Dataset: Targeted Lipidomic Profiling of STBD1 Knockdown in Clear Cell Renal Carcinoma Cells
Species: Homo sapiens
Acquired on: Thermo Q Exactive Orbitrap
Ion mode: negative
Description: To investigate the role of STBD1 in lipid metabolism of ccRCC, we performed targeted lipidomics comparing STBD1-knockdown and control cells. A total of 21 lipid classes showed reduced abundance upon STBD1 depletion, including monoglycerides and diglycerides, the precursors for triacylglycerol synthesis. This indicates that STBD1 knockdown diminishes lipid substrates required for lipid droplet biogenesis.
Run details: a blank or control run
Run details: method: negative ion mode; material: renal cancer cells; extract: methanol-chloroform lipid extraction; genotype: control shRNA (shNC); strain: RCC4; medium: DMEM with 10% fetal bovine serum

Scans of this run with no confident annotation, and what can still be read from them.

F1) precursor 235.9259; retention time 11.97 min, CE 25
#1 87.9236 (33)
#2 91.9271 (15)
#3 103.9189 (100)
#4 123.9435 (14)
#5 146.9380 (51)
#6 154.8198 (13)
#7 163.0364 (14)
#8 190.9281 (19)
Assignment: Likely inorganic or metal-containing ion. (p = 0.80)

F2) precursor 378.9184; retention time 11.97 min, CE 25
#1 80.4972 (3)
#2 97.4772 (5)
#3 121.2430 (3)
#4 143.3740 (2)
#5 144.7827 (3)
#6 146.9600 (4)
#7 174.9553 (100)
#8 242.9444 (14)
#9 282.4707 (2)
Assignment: Likely inorganic or metal-containing ion. (p = 0.80)

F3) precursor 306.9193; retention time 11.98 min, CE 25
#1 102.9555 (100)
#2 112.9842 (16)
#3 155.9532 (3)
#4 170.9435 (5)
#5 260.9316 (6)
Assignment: Likely inorganic or metal-containing ion. (p = 0.80)

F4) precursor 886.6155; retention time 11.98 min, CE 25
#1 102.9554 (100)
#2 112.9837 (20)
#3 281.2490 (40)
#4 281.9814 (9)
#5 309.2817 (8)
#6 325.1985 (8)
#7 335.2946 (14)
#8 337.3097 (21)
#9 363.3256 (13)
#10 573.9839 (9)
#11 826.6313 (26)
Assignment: Best ion formula, uncertain: C46H90NNaO11P-. Another ion of the same compound would help confirm this.

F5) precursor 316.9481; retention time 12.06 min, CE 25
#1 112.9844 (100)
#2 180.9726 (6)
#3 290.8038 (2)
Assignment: Likely inorganic or metal-containing ion. (p = 0.65)

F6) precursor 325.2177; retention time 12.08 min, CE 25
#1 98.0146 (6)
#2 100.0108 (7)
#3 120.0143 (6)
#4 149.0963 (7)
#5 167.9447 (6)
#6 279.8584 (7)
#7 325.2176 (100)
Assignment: Best ion formula, uncertain: C22H29O2-. This scan alone may not settle the call.

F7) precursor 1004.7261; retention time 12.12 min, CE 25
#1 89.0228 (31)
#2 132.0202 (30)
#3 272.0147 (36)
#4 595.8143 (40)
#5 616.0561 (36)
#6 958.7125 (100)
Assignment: Best ion formula, uncertain: C54H102NO15-. Some main peaks are unassigned, so the spectrum may be mixed.

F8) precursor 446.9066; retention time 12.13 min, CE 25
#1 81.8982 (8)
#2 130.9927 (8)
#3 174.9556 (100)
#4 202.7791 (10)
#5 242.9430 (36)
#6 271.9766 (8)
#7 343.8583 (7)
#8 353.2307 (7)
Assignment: Likely inorganic or metal-containing ion. (p = 0.65)

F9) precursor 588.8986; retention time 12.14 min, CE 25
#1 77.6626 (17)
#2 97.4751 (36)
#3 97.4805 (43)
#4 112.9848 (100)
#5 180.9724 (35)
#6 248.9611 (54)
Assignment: Likely inorganic or metal-containing ion. (p = 0.80)

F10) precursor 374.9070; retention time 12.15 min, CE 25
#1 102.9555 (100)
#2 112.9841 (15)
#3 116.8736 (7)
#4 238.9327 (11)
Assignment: Reads as salt cluster ion (C5H5O10ClNa5-). This scan alone may not settle the call. (p = 0.95)

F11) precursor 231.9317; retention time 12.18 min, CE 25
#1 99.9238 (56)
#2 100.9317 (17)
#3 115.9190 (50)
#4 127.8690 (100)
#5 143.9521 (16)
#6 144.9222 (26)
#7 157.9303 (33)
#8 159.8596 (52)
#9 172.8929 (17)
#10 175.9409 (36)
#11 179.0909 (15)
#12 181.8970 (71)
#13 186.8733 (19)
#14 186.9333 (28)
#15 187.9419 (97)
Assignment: Likely inorganic or metal-containing ion. (p = 0.80)

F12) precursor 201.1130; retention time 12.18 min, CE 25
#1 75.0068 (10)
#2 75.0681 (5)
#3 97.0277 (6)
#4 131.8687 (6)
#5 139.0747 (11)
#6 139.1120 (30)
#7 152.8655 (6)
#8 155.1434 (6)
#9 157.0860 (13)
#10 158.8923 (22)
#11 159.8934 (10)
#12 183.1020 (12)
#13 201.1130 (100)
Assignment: Best ion formula, uncertain: C10H17O4-. This scan alone may not settle the call. The spectrum may be mixed.

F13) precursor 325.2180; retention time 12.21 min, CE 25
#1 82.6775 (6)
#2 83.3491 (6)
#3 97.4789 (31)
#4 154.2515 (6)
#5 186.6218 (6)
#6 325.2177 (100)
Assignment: The ion is C22H29O2-. This scan alone may not settle the call.

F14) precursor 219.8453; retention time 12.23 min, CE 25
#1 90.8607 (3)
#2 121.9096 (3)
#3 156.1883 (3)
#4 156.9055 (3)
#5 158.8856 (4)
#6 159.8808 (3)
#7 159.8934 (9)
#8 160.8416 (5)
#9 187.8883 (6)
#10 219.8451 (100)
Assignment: Likely inorganic or metal-containing ion. (p = 0.80)

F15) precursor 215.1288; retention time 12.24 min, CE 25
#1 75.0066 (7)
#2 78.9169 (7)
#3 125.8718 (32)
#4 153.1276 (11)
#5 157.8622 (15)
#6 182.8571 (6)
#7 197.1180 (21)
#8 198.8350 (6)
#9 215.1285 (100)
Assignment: Best ion formula, uncertain: C11H19O4-. This spectrum alone may not be enough to confirm it.
